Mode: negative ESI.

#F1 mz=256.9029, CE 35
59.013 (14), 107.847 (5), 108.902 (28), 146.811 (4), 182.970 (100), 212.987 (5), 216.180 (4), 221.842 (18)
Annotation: Reads as inorganic or metal-containing ion. Eluted at 226 s.

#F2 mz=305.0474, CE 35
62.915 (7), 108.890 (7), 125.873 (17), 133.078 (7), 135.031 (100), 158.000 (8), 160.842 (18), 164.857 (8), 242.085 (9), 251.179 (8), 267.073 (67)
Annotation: Ion C10H12ClN4O5-, likely [M-H]- of C10H13ClN4O5; structure open. What was isolated is the M+2 isotope of that ion. Eluted at 226 s.

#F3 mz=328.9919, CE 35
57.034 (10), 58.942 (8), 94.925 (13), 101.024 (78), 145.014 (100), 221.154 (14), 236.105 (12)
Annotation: Tentative formulas, best first: C8H10O12P- 0.52. If right, neutral C8H11O12P, [M-H]-. If C8H10O12P-: fragment formulas: 145.014 C5H5O5-, 101.024 C4H5O3-, 57.034 C3H5O-. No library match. Eluted at 226 s.

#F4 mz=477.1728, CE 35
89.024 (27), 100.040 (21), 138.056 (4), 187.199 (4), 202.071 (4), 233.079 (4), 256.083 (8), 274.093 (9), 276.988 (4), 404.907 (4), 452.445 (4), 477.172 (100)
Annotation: Tentatively (NAG)(anNAM)-None, CC(=O)NC1C(OC2C3COC(O3)C(NC(C)=O)C2OC(C)C(=O)O)OC(CO)C(O)C1O (C19H30N2O12, [M-H]-). Eluted at 226 s.
Ranked candidates for C19H30N2O12 [M-H]-: (NAG)(anNAM)-None, CC(=O)NC1C(OC2C3COC(O3)C(NC(C)=O)C2OC(C)C(=O)O)OC(CO)C(O)C1O, p=63%; none of these, p=37%
Peak formulas, by exact mass: 89.024 = C3H5O3-; 100.040 = C4H6NO2-; 138.056 = C7H8NO2-; 202.071 = C8H12NO5-; 274.093 = C11H16NO7-; 477.172 = C19H29N2O12- precursor

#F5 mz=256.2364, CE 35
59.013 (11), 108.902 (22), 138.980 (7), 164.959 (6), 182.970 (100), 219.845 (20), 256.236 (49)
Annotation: Ion formula C16H31O2-; adduct and structure open. What was isolated is the M+1 isotope of that ion. The spectrum may be mixed. Eluted at 226 s.

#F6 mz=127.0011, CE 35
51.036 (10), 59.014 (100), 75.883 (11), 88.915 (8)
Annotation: Tentatively Glyceric acid, O=C(O)C(O)CO (C3H6O4, [M+Na-2H]-). Another ion of the same compound would help confirm this. Eluted at 226 s.
Peak formulas, by exact mass: 59.014 = C2H3O2-

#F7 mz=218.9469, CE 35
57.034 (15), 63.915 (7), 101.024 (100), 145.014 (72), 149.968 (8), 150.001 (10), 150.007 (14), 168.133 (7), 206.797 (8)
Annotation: No formula scored well. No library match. Eluted at 226 s.

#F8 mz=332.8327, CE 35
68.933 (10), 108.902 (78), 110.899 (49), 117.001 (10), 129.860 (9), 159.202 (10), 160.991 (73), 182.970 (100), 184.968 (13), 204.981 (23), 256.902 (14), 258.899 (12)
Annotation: Reads as inorganic or metal-containing ion. Eluted at 227 s.

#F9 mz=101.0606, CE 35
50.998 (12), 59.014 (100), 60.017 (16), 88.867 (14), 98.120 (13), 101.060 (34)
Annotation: Ion C5H9O2-, likely [M-H]- of C5H10O2; structure open. A better scan would help confirm this. The spectrum may be mixed. Eluted at 228 s.
Peak formulas, by exact mass: 59.014 = C2H3O2-; 101.060 = C5H9O2- precursor

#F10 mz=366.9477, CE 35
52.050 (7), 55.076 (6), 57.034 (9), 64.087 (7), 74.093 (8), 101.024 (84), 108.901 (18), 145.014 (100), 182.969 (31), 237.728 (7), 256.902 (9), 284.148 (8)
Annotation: Tentative formulas, best first: C6H9O14P2- 0.77. If right, neutral C6H10O14P2, [M-H]-. If C6H9O14P2-: assigned ions: 182.969 C3H4O7P-, 145.014 C5H5O5-, 101.024 C4H5O3-, 57.034 C3H5O-. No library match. Eluted at 228 s.

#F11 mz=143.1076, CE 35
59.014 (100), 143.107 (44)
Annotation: Ion C8H15O2-, likely [M-H]- of C8H16O2; structure open. Eluted at 229 s.
Ranked candidates for C8H16O2 [M-H]-: Hexyl acetate, CCCCCCOC(C)=O, p=25%; none of these, p=75%
Peak formulas, by exact mass: 59.014 = C2H3O2-; 143.107 = C8H15O2- precursor

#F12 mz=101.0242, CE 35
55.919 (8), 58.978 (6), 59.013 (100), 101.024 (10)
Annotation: Best ion formula, uncertain: C4H5O3-. Eluted at 229 s.
Peak formulas, by exact mass: 59.013 = C2H3O2-; 101.024 = C4H5O3- precursor

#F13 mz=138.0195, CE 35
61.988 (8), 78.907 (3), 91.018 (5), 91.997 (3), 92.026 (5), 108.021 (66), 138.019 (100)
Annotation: Ion formula C6H4NO3-; adduct and structure open. Eluted at 229 s.

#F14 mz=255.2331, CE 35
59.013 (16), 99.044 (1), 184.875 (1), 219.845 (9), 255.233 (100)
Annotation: Ion C16H31O2-, likely [M-H]- of C16H32O2; structure open. Eluted at 229 s.
Ranked candidates for C16H32O2 [M-H]-: Tetradecyl acetate, CCCCCCCCCCCCCCOC(C)=O, p=9%; tetradecan-2-yl acetate, CCCCCCCCCCCCC(C)OC(C)=O, p=4%; none of these, p=87%
Peak formulas, by exact mass: 59.013 = C2H3O2-; 99.044 = C5H7O2-; 255.233 = C16H31O2- precursor

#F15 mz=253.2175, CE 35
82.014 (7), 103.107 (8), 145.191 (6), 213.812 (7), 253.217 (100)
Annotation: Best ion formula, uncertain: C16H29O2-. Eluted at 229 s.

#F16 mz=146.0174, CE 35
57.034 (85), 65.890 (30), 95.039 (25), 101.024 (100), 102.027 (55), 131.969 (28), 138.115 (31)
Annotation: Ion C5H5O5-, likely [M-H]- of C5H6O5; structure open. What was isolated is the M+1 isotope of that ion. Eluted at 230 s.

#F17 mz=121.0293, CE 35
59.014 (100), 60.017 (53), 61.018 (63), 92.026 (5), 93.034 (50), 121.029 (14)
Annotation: Ion C7H5O2-, likely [M-H]- of C7H6O2; structure open. Eluted at 230 s.

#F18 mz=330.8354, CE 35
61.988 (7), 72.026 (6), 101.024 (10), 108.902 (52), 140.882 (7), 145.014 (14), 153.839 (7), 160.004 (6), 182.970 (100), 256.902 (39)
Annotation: Reads as inorganic or metal-containing ion. Eluted at 230 s.

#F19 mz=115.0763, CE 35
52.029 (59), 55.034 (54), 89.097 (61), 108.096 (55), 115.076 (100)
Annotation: Best ion formula, uncertain: C6H11O2-. A better scan would help confirm this. Much of the strong signal is not assigned to this ion. Eluted at 230 s.

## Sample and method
Species: Vibrio cholerae
Mass spectrometer: Thermo Fusion Orbitrap
Study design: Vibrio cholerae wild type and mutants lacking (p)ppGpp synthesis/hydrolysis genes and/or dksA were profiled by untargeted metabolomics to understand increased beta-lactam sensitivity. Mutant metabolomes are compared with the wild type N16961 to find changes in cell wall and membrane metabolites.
Material: bacterial cells
Method: hilic neg
Strain: N16961 background
Genotype: wild type
Project: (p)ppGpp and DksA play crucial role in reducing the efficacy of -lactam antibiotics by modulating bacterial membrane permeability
